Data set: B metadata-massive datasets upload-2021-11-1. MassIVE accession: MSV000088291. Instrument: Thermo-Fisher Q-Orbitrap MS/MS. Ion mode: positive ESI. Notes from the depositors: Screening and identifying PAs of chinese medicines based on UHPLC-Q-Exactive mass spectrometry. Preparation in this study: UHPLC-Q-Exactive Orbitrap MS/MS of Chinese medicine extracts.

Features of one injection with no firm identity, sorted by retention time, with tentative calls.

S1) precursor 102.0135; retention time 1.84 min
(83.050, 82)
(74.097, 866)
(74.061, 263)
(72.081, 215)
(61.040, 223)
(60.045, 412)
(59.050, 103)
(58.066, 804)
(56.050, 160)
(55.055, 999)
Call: Not annotated.

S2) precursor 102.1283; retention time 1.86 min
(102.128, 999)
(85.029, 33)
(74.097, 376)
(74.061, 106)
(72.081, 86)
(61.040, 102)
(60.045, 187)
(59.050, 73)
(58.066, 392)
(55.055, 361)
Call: Precursor loses C2H4 to 74.097. Fragments with one fitting formula: 72.081 C4H10N+.

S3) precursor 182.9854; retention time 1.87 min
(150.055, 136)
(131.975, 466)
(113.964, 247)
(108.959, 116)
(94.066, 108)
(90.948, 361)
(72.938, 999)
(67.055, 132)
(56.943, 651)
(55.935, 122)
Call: Likely inorganic or metal-containing ion. Estimated probability 0.80.

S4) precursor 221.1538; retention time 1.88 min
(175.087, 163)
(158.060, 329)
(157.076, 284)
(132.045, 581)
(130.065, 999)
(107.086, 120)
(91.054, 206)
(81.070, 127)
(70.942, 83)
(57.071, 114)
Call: Best ion formula, uncertain: C14H21O2+. Much of the strong signal is not assigned to this ion.

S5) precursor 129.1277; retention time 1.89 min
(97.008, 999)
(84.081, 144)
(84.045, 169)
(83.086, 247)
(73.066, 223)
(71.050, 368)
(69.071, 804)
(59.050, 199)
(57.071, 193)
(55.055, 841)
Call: Precursor loses C2H6O to 83.086, C4H8 to 73.066. Fragments with one fitting formula: 84.081 C5H10N+.

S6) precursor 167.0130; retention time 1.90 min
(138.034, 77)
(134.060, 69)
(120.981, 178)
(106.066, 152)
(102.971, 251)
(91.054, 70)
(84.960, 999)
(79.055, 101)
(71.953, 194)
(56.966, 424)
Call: Likely calcium adduct ion: CaC5H7N2O2+. Estimated probability 0.75.

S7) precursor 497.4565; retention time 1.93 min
(129.055, 83) C6H9O3+
(111.044, 54) C6H7O2+
(101.060, 250) C5H9O2+
(85.101, 219) C6H13+
(83.049, 175) C5H7O+
(71.086, 414) C5H11+
(59.049, 50) C3H7O+
(57.071, 999) C4H9+
(55.055, 383) C4H7+
(53.003, 141) C3HO+
Call: Best ion formula, uncertain: C31H61O4+. Class: Fatty Acyls. Estimated probability 0.81.

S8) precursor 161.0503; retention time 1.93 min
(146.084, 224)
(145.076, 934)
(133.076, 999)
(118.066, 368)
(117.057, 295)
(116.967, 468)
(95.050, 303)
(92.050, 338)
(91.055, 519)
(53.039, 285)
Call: Unassigned.

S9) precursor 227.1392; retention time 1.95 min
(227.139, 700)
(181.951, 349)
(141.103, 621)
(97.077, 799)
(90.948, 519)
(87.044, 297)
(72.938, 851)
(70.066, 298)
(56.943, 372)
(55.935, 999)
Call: Composition C11H19N2O3+; not identified further. This ion alone may not settle the call. Much of the strong signal is not assigned to this ion.

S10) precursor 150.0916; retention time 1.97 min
(150.092, 999) precursor
(126.055, 230)
(123.014, 84)
(118.035, 87)
(109.053, 148) C6H7NO+•
(105.004, 164)
(100.025, 78)
(95.049, 61) C6H7O+ (C3H5N lost)
(80.050, 95) C5H6N+ (C4H6O lost)
(65.039, 241) C5H5+ (C4H7NO lost)
Call: Best ion formula, uncertain: C9H12NO+. Estimated probability 0.73.

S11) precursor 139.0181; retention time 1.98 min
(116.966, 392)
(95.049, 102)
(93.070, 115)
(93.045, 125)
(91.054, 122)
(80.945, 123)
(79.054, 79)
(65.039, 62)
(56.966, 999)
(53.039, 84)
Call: No confident match or formula.

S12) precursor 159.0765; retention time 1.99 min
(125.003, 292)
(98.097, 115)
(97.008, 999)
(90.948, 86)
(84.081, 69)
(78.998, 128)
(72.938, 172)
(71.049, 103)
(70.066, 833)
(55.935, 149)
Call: Best ion formula, uncertain: C6H11N2O3+. Much of the strong signal is not assigned to this ion.

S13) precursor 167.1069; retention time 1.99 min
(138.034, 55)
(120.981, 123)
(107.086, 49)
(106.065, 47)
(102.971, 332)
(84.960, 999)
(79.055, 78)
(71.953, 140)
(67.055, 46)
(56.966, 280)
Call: Best ion formula, uncertain: C10H15O2+. This spectrum alone may not be enough to confirm it. Much of the strong signal is not assigned to this ion.

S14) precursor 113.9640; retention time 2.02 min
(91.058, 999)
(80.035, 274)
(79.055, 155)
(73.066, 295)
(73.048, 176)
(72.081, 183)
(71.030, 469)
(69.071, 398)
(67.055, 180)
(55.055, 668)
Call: No annotation.

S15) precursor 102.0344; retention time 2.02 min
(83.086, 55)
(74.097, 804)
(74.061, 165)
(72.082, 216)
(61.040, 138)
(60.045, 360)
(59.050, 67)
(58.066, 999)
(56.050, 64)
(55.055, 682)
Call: Not annotated.

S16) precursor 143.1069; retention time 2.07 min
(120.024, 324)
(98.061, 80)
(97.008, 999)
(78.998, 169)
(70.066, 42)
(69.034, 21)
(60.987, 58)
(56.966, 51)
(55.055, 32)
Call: Best ion formula, uncertain: C8H15O2+. This spectrum alone may not be enough to confirm it. Much of the strong signal is not assigned to this ion.

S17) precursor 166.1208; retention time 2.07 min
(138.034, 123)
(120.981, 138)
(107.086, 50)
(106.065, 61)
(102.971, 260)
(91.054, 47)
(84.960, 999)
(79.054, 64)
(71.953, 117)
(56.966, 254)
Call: Fragments with one fitting formula: 106.065 C7H8N+, 79.054 C6H7+.

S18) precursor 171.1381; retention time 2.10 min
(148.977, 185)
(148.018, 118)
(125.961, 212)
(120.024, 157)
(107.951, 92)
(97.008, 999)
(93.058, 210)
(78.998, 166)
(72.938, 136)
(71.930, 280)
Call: Ion C10H19O2+, likely [M+H]+ of C10H18O2; structure open. Much of the strong signal is not assigned to this ion.

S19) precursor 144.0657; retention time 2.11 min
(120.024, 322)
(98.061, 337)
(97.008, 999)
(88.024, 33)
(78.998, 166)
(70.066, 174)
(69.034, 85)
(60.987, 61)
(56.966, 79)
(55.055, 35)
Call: Ion C6H10NO3+, likely [M+H]+ of C6H9NO3; structure open. Much of the strong signal is not assigned to this ion.

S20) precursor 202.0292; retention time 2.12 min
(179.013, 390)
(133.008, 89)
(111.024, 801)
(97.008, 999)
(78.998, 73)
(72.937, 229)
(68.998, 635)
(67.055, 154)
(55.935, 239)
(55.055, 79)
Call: Fragments with one fitting formula: 67.055 C5H7+, 55.055 C4H7+.

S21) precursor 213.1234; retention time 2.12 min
(149.940, 125)
(146.962, 69)
(90.904, 350)
(84.960, 113)
(84.081, 999) C5H10N+
(82.065, 73) C5H8N+
(67.055, 90) C5H7+
(56.050, 143) C3H6N+
(55.935, 125)
(55.055, 150) C4H7+
Call: Best ion formula, uncertain: C10H17N2O3+. Estimated probability 0.76.

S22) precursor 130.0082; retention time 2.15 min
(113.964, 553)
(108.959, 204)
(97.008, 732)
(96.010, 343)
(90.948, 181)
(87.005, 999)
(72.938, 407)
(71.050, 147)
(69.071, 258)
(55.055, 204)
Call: Unassigned.

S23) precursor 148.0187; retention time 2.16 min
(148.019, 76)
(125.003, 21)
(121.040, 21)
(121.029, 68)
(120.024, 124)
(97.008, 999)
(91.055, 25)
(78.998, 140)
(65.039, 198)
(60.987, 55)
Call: Composition C11H2N+; not identified further. May be an in-source fragment.

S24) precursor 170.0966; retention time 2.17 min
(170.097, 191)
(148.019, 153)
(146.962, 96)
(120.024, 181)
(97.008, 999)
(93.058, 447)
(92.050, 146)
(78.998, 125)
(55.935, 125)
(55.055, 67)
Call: Composition C12H12N+; not identified further.

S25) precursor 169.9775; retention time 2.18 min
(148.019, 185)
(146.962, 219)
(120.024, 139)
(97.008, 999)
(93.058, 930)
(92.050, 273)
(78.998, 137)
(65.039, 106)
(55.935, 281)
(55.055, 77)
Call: No annotation.

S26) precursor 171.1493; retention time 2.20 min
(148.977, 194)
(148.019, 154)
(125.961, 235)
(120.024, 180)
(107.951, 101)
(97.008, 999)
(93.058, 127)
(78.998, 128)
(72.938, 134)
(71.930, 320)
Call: Best ion formula, uncertain: C9H19N2O+. This spectrum alone may not be enough to confirm it. Much of the strong signal is not assigned to this ion.

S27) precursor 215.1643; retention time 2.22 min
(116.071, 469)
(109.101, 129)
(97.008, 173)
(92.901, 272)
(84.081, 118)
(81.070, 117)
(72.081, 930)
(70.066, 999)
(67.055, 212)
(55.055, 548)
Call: Fragments with one fitting formula: 109.101 C8H13+, 81.070 C6H9+.

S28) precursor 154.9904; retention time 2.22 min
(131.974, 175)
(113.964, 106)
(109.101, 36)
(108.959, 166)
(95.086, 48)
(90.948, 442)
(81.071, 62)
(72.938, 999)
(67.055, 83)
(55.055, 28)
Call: Likely iron adduct ion: FeC4H7N2O+. Estimated probability 0.97.

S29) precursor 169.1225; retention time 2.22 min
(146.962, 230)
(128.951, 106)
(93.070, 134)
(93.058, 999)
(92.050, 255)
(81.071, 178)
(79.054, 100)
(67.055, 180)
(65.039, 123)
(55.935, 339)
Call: Ion C10H17O2+, likely [M+H]+ of C10H16O2; structure open. Much of the strong signal is not assigned to this ion.

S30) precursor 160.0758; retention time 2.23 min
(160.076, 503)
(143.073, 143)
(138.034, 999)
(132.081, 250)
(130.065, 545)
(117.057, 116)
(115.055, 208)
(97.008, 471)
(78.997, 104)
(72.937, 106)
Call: Composition C10H10NO+; not identified further.
